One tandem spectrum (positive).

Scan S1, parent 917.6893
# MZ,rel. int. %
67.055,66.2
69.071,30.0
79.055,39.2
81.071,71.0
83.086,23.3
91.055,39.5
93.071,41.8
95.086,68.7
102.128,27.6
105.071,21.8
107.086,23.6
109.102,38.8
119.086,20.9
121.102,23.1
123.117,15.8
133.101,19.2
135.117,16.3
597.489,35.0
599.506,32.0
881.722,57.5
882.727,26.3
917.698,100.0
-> [M+H]+ of C51H96O13; a weak lead is CC(C)=CCCC(C)(O)CCCC(C)(O)CCCC(C)(O)CCCC(C)(O)CCCC(C)(O)CCCC(C)(O)C(O)CCC(C)=CCCC(C)=CCOC1OC(CO)C(O)C(O)C1O or something close to it. Estimated probability 0.54. tR 930 s.
Ranked candidates for C51H96O13 [M+H]+: CC(C)=CCCC(C)(O)CCCC(C)(O)CCCC(C)(O)CCCC(C)(O)CCCC(C)(O)CCCC(C)(O)C(O)CCC(C)=CCCC(C)=CCOC1OC(CO)C(O)C(O)C1O 0.54 | other 0.46

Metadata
Sample origin: Homo sapiens
Acquired on: Q-Exactive
Preparation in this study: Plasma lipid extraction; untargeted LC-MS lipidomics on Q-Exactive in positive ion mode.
Sample: clinical group: normal control; method: positive mode LC-MS, Q-Exactive; material: plasma
Data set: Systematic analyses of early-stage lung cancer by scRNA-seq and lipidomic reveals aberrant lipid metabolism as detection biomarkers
